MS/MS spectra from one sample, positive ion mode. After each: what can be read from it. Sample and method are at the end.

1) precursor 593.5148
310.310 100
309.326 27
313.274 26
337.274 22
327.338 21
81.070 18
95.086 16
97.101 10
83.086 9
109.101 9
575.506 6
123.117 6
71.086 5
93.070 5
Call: Tentative composition C37H69O5+. Some main peaks are unassigned, so the spectrum may be mixed. Eluted at 14.6 min.

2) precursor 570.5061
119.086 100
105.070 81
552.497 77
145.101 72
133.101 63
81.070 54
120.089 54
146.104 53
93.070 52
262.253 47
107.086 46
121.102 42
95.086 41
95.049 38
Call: Low-mass fragments fit 145.101 C11H13+, 133.101 C10H13+, 119.086 C9H11+, 107.086 C8H11+, 105.070 C8H9+, 95.086 C7H11+, 95.049 C6H7O+, 93.070 C7H9+, 81.070 C6H9+. Formula: undetermined. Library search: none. Eluted at 14.2 min.

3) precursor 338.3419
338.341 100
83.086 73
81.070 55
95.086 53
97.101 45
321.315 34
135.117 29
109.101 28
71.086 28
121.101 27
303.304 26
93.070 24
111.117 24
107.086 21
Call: Likely formula C22H43NO ([M+H]+, ion C22H44NO+). Confidence 0.96. Eluted at 14.7 min.
Fragment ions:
  338.341: precursor
  321.315: C22H41O+ (NH3 lost)
  303.304: C22H39+ (H2O + NH3 lost)
  135.117: C10H15+
  111.117: C8H15+
  109.101: C8H13+
  107.086: C8H11+
  97.101: C7H13+
  95.086: C7H11+
  93.070: C7H9+
  83.086: C6H11+
  81.070: C6H9+
  71.086: C5H11+

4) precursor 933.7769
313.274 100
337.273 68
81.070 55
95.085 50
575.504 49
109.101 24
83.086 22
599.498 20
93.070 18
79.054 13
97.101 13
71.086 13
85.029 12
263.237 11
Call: Tentative composition C57H105O9+. Eluted at 14.6 min.
Fragment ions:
  575.504: C37H67O4+
  337.273: C21H37O3+
  313.274: C19H37O3+
  263.237: C18H31O+
  109.101: C8H13+
  97.101: C7H13+
  95.085: C7H11+
  93.070: C7H9+
  85.029: C4H5O2+
  83.086: C6H11+
  81.070: C6H9+
  79.054: C6H7+
  71.086: C5H11+

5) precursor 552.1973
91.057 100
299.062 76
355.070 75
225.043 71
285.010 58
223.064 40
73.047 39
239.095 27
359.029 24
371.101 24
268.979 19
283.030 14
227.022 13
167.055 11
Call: Likely siloxane background ion. Confidence 0.95. Eluted at 14.8 min.

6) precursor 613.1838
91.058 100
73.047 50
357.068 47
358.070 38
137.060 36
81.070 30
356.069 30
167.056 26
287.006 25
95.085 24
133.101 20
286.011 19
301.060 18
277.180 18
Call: Low-mass fragments fit 137.060 C8H9O2+, 133.101 C10H13+, 95.085 C7H11+, 81.070 C6H9+. Formula: undetermined. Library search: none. Eluted at 14.4 min.

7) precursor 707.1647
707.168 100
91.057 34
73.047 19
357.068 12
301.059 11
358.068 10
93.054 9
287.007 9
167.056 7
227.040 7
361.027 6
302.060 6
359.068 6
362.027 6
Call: Low-mass fragments fit 93.054 C3H9O3+. Formula: undetermined. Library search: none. Eluted at 14.5 min.

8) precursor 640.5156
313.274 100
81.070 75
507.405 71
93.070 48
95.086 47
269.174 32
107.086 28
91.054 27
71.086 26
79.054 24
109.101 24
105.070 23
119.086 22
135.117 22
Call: Likely formula C37H66O7 ([M+NH4]+, ion C37H70NO7+). Confidence 0.76. Eluted at 14.4 min.
Fragment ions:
  507.405: C31H55O5+ (C6H15NO2 lost)
  313.274: C19H37O3+
  269.174: C15H25O4+
  135.117: C10H15+
  119.086: C9H11+
  109.101: C8H13+
  107.086: C8H11+
  105.070: C8H9+
  95.086: C7H11+
  93.070: C7H9+
  91.054: C7H7+
  81.070: C6H9+
  79.054: C6H7+
  71.086: C5H11+

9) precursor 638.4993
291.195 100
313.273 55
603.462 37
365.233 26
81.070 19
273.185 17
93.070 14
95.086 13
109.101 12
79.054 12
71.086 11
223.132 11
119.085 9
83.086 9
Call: Tentative composition C37H68NO7+. Eluted at 14.6 min.
Fragment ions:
  603.462: C37H63O6+ (H2O + NH3 lost)
  365.233: C21H33O5+
  313.273: C19H37O3+
  291.195: C18H27O3+
  273.185: C18H25O2+
  223.132: C13H19O3+
  119.085: C9H11+
  109.101: C8H13+
  95.086: C7H11+
  93.070: C7H9+
  83.086: C6H11+
  81.070: C6H9+
  79.054: C6H7+
  71.086: C5H11+

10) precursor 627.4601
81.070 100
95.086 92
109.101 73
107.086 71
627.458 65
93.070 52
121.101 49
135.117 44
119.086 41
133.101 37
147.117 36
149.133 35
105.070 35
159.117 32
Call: Tentative composition C37H64NaO6+. Eluted at 15.3 min.
Fragment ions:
  627.458: precursor
  159.117: C12H15+
  149.133: C11H17+
  147.117: C11H15+
  135.117: C10H15+
  133.101: C10H13+
  119.086: C9H11+
  109.101: C8H13+
  107.086: C8H11+
  105.070: C8H9+
  95.086: C7H11+
  93.070: C7H9+
  81.070: C6H9+

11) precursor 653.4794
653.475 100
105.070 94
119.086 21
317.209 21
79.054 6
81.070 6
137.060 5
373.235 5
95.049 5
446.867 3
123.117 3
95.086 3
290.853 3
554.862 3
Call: Low-mass fragments fit 137.060 C8H9O2+, 119.086 C9H11+, 105.070 C8H9+, 81.070 C6H9+, 79.054 C6H7+. Tentative formulas, best first: C42H61N4O2+, score 0.20. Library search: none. Eluted at 15.2 min.

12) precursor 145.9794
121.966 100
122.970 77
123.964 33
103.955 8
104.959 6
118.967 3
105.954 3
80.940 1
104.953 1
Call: Likely inorganic or metal-containing ion. Confidence 0.80. Eluted at 15.4 min.

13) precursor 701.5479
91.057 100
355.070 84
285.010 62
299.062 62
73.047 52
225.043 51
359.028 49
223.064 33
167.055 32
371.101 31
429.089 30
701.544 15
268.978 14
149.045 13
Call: Likely siloxane background ion. Confidence 0.95. Eluted at 14.6 min.

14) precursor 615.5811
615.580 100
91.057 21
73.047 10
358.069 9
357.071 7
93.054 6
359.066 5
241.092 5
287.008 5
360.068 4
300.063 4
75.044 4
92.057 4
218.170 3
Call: Composition C38H76N2NaO2+; not identified further. This ion alone may not settle the call. Eluted at 14.5 min.

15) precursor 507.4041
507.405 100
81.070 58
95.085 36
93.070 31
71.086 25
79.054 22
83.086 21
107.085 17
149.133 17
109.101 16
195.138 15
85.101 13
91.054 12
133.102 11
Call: Tentative composition C31H55O5+. Eluted at 14.7 min.
Fragment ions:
  507.405: precursor
  195.138: C12H19O2+
  149.133: C11H17+
  133.102: C10H13+
  109.101: C8H13+
  107.085: C8H11+
  95.085: C7H11+
  93.070: C7H9+
  91.054: C7H7+
  85.101: C6H13+
  83.086: C6H11+
  81.070: C6H9+
  79.054: C6H7+
  71.086: C5H11+

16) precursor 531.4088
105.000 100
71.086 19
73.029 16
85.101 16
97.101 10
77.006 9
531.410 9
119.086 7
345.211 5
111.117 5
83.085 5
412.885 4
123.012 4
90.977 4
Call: Likely CCCCCCCCCCCCOC(=O)CCSCCC(=O)OCCCCCCC(O)CCCCC or a close isomer (C30H58O5S, [M+H]+). Class: Carboxylic acids and derivatives. Confidence 0.84. Eluted at 15.2 min.
Chance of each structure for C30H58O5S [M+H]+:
  Didodecyl 3,3'-sulphinylbispropionate, CCCCCCCCCCCCOC(=O)CC[S+]([O-])CCC(=O)OCCCCCCCCCCCC 30%
  CCCCCCCCCCCCOC(=O)CCSCCC(=O)OCCCCCCC(O)CCCCC 5%
  CCCCCCCCCCCCOC(=O)CCSCC(O)C(=O)OCCCCCCCCCCCC 4%
  CC(C)CCCCCCCCCOC(=O)CC[S+]([O-])CCC(=O)OCCCCCCCCCC(C)C (in silico) 3%
  CCCCCCCCCCCCOC(=O)CCSCCC(=O)OCCCCCCCCCCCCO (in silico) 3%
  not listed 55%
Fragment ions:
  531.410: precursor
  123.012: C3H7O3S+
  119.086: C9H11+
  111.117: C8H15+
  105.000: C3H5O2S+
  97.101: C7H13+
  85.101: C6H13+
  83.085: C6H11+
  77.006: C2H5OS+
  73.029: C3H5O2+
  71.086: C5H11+

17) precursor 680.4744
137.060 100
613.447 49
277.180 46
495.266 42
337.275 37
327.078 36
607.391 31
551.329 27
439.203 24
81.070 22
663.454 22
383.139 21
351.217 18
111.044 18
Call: Tentative composition C38H66NO9+. Confidence 0.80. Eluted at 14.3 min.
Chance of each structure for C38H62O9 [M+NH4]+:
  Goyaglycoside D, COC1OC23C=CC4C1(CCC1(C)C(C(C)CC=CC(C)(C)OC)CCC41C)C2CCC(OC1OC(CO)C(O)C(O)C1O)C3(C)C 10%
  charantoside II, COC(C=C(C)C)CC(C)C1CCC2(C)C3C=CC45OC(OC)C3(CCC12C)C4CCC(OC1OC(CO)C(O)C(O)C1O)C5(C)C 3%
  not listed 87%
Fragment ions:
  351.217: C20H31O5+
  337.275: C21H37O3+
  277.180: C17H25O3+
  137.060: C8H9O2+
  111.044: C6H7O2+
  81.070: C6H9+

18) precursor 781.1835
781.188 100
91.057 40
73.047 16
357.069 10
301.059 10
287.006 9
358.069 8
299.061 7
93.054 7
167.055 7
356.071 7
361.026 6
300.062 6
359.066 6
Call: Low-mass fragments fit 93.054 C3H9O3+. Formula: undetermined. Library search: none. Eluted at 15.4 min.

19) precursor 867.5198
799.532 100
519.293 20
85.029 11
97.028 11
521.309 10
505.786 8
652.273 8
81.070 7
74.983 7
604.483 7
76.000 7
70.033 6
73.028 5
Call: Low-mass fragments fit 97.028 C5H5O2+, 85.029 C4H5O2+, 81.070 C6H9+, 73.028 C3H5O2+. Formula: undetermined. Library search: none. Eluted at 14.7 min.

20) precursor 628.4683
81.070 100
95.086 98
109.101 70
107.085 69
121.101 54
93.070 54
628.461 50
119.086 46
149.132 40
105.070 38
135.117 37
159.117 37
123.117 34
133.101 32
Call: Low-mass fragments fit 159.117 C12H15+, 149.132 C11H17+, 135.117 C10H15+, 133.101 C10H13+, 123.117 C9H15+, 119.086 C9H11+, 109.101 C8H13+, 107.085 C8H11+, 105.070 C8H9+, 95.086 C7H11+, 93.070 C7H9+, 81.070 C6H9+. Tentative formulas, best first: C37H62N3O5+, score 0.44. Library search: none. Eluted at 15.3 min.

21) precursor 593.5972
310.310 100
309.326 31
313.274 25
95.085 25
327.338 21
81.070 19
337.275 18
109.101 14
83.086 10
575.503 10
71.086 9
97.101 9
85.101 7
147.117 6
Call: Tentative composition C38H77N2O2+. This spectrum alone may not be enough to confirm it. Confidence 0.75. Eluted at 14.6 min.
Chance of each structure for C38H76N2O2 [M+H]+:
  CCCCCCCCCCCCCCCCCC(=O)NCCNC(=O)CCCCCCCCCCCCCCCCC 45%
  N-(2-aminoethyl)-N-octadecanoyloctadecanamide, CCCCCCCCCCCCCCCCCC(=O)N(CCN)C(=O)CCCCCCCCCCCCCCCCC 3%
  not listed 52%
Fragment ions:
  310.310: C20H40NO+
  309.326: C20H41N2+
  147.117: C11H15+
  109.101: C8H13+
  97.101: C7H13+
  95.085: C7H11+
  85.101: C6H13+
  83.086: C6H11+
  81.070: C6H9+
  71.086: C5H11+

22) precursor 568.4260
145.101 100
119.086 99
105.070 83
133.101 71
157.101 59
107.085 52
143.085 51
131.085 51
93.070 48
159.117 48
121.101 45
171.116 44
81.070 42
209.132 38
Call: Low-mass fragments fit 171.116 C13H15+, 159.117 C12H15+, 157.101 C12H13+, 145.101 C11H13+, 143.085 C11H11+, 133.101 C10H13+, 131.085 C10H11+, 119.086 C9H11+, 107.085 C8H11+, 105.070 C8H9+, 93.070 C7H9+, 81.070 C6H9+. Tentative formulas, best first: C38H54N3O+, score 0.27. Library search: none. Eluted at 14.2 min.

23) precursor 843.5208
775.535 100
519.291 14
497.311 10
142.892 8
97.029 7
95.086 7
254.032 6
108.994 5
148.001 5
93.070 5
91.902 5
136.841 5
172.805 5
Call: Low-mass fragments fit 97.029 C5H5O2+, 95.086 C7H11+, 93.070 C7H9+. Formula: undetermined. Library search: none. Eluted at 15.2 min.

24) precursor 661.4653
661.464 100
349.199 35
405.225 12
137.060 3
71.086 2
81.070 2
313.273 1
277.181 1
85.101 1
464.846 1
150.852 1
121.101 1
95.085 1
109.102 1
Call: [M+Na]+ of C37H66O8; a weak lead is CCCCCC(O)C=CC1C(O)CC(O)C1CC=CCC(=O)OC(CO)COC(=O)CCCCCCCCCCCCC(C)C or something close to it. Class: Fatty Acyls. Confidence 0.51. Eluted at 14.9 min.
Chance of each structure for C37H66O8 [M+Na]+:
  CCCCCC(O)C=CC1C(O)CC(O)C1CC=CCC(=O)OCC(O)COC(=O)CCCCCCCCCCCCC(C)C 16%
  CCCCCCCCCCCCCCCC(=O)OCC(O)COC(=O)CC=CCC1C(O)CC(O)C1C=CC(O)CCCCC 9%
  CCCCCC(O)C=CC1C(O)CC(O)C1CC=CCC(=O)OC(CO)COC(=O)CCCCCCCCCCCCC(C)C 3%
  CCCCCCCCCCCCCCCC(=O)OCC(CO)OC(=O)CC=CCC1C(O)CC(O)C1C=CC(O)CCCCC 3%
  not listed 69%
Fragment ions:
  661.464: precursor
  405.225: C21H34NaO6+
  349.199: C18H30NaO5+
  313.273: C19H37O3+
  137.060: C8H9O2+
  81.070: C6H9+
  71.086: C5H11+

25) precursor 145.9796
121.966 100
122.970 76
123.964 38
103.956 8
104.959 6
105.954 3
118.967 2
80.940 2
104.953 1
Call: Likely inorganic or metal-containing ion. Confidence 0.80. Eluted at 14.8 min.

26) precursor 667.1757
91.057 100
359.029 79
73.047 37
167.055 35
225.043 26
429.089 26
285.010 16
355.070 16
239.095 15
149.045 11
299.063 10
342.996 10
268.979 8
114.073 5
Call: Likely siloxane background ion. Confidence 0.95. Eluted at 14.5 min.

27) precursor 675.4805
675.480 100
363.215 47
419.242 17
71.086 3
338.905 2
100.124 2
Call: Tentative composition C38H68NaO8+. Confidence 0.72. Eluted at 15.2 min.
Chance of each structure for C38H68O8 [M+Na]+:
  CCCCCCCCCCCCCCCC(=O)OCC(O)C1OC(=O)C(OC(=O)CCCCCCCCCCCCCCC)=C1O 33%
  CCCCCCCCCCCCCCCC(=O)OCC(OC(=O)CCCCCCCCCCCCCCC)C1OC(=O)C(O)=C1O 9%
  CCCCCCCCCCCCCCCC(=O)OC1=C(O)C(=O)OC1C(CO)OC(=O)CCCCCCCCCCCCCCC 4%
  not listed 54%
Fragment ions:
  675.480: precursor
  419.242: C22H36NaO6+
  363.215: C19H32NaO5+
  71.086: C5H11+

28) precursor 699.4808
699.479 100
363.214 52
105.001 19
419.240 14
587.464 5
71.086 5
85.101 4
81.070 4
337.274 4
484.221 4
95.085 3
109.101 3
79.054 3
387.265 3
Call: Tentative composition C40H68NaO8+. Confidence 0.73. Eluted at 14.7 min.
Fragment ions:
  699.479: precursor
  587.464: C35H64NaO5+ (C5H4O3 lost)
  419.240: C22H36NaO6+
  363.214: C19H32NaO5+
  337.274: C21H37O3+
  109.101: C8H13+
  95.085: C7H11+
  85.101: C6H13+
  81.070: C6H9+
  79.054: C6H7+
  71.086: C5H11+

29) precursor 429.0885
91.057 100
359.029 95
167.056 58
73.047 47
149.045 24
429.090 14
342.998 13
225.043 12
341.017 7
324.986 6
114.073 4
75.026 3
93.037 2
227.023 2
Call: Likely siloxane background ion. Confidence 0.95. Eluted at 14.5 min.

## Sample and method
The study covers: Homo sapiens, Solanum lycopersicum
Acquired on: Q Exactive
Study design: Benchmark dataset of mixtures of four extracts (human serum reference material, two human fecal samples, tomato seedling) combined at defined ratios. Runs were acquired on a Q Exactive under three chromatographic conditions to test ordination methods on gradients of sample proportions.
Sample: extract: 70/30 methanol/water, SPE; material: mixture of extracts; method: C18-polar chromatography, positive mode, Q Exactive; group: mixture percent fecal 1_fecal 2_tomato_serum: 0_0_75_25
Data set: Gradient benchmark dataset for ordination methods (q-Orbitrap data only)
